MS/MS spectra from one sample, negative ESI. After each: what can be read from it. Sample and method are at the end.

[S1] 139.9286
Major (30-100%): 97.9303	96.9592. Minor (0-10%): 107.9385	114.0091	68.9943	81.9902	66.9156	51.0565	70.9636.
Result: Reads as inorganic or metal-containing ion. Observed at 685 s. Energy setting: 30.

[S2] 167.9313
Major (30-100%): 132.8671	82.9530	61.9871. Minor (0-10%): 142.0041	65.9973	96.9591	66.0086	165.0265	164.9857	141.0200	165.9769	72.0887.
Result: Reads as inorganic or metal-containing ion. Observed at 686 s. Energy setting: 30.

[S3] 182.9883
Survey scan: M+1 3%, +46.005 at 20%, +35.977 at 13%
Major (30-100%): 112.9847 [C2F3O2-]	68.9946 [CF3-].
Result: Best ion formula, uncertain: C3HF6O2-. Observed at 682 s. Energy setting: 30.

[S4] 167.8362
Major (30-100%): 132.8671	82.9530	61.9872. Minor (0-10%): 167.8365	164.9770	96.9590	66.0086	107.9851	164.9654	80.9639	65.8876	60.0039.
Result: Reads as inorganic or metal-containing ion. The spectrum may be mixed. Observed at 687 s. Energy setting: 30.

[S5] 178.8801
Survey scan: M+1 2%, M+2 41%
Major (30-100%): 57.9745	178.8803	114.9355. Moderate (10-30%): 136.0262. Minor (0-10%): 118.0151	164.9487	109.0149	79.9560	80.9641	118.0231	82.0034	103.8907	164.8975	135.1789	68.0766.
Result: Reads as inorganic or metal-containing ion. Observed at 682 s. Energy setting: 30.

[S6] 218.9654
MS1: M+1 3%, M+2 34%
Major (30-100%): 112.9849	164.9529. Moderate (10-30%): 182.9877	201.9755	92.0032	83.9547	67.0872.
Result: Reads as inorganic or metal-containing ion. Observed at 681 s. Energy setting: 30.

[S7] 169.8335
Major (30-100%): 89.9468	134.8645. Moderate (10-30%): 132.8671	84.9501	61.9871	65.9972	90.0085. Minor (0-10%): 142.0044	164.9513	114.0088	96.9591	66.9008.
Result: Reads as inorganic or metal-containing ion. The spectrum may be mixed. Observed at 681 s. Energy setting: 30.

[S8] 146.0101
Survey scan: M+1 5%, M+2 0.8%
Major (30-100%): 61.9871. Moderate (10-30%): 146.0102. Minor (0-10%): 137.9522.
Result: Ion formula C4H4NO5-; adduct and structure open. This scan alone may not settle the call. Observed at 683 s. Energy setting: 30.

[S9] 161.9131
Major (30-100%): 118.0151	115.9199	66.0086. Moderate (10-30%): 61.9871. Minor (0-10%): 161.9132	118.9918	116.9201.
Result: Reads as inorganic or metal-containing ion. The spectrum may be mixed. Observed at 686 s. Energy setting: 30.

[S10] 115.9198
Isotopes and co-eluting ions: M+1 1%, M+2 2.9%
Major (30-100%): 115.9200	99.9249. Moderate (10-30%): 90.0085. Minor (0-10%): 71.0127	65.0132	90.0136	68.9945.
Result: Reads as inorganic or metal-containing ion. Observed at 686 s. Energy setting: 30.

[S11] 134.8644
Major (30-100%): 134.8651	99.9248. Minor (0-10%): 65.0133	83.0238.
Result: Reads as inorganic or metal-containing ion. The spectrum may be mixed. Observed at 680 s. Energy setting: 30.

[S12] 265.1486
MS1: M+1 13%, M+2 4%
Major (30-100%): 265.1485 [C12H25O4S- (precursor)]	96.9591 [HO4S-]. Minor (0-10%): 164.9778	165.0302	193.8467	91.1290.
Result: [M-H]- of C12H26O4S; a weak lead is Dodecyl sulfate, CCCCCCCCCCCCOS(=O)(=O)O or something close to it. Class: Organic sulfuric acids and derivatives. Observed at 684 s. Energy setting: 30.
Chance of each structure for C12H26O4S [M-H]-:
52% Dodecyl sulfate, CCCCCCCCCCCCOS(=O)(=O)O
4% dodecan-5-yl hydrogen sulfate, CCCCCCCC(CCCC)OS(=O)(=O)O
4% dodecan-4-yl hydrogen sulfate, CCCCCCCCC(CCC)OS(=O)(=O)O
40% not listed

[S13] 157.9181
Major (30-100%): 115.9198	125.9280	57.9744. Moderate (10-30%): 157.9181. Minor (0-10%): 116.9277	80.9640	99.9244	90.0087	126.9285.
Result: Reads as inorganic or metal-containing ion. The spectrum may be mixed. Observed at 680 s. Energy setting: 30.

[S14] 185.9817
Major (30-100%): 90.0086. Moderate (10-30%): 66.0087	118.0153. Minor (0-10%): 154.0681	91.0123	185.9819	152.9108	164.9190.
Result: Candidate ion formulas, none certain: C5H4N3OS2- (49% of fragment height). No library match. Observed at 680 s. Energy setting: 30.

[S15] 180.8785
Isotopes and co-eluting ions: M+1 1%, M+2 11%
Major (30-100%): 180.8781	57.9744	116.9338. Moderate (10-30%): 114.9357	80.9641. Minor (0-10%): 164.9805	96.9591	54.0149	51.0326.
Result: Reads as inorganic or metal-containing ion. Observed at 685 s. Energy setting: 30.

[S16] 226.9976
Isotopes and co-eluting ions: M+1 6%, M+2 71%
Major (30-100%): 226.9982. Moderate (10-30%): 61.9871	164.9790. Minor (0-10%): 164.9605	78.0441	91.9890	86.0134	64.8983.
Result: Reads as inorganic or metal-containing ion. Observed at 685 s. Energy setting: 30.

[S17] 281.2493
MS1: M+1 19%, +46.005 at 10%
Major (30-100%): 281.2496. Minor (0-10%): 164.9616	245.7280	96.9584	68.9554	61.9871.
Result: Best ion formula, uncertain: C18H33O2-. Observed at 683 s. Energy setting: 30.

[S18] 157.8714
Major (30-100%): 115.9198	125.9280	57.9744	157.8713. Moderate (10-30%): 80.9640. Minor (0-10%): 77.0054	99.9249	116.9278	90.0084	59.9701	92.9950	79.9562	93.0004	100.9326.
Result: Reads as inorganic or metal-containing ion. The spectrum may be mixed. Observed at 687 s. Energy setting: 30.

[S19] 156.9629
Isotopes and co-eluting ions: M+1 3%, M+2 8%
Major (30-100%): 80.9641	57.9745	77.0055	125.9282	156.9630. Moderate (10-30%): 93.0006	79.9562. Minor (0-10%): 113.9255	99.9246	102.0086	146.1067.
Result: Reads as inorganic or metal-containing ion. Observed at 684 s. Energy setting: 30.

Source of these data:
Organism or sample type: Homo sapiens
Acquired on: Thermo Q Exactive Orbitrap
Preparation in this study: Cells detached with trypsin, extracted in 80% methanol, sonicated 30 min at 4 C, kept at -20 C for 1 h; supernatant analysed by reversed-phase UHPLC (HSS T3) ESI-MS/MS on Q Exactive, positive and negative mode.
This injection: material: cultured cells; strain: T24 bladder cancer cell line; time: 24 h; treatment: normoxia (control); method: negative mode, reversed phase
Title: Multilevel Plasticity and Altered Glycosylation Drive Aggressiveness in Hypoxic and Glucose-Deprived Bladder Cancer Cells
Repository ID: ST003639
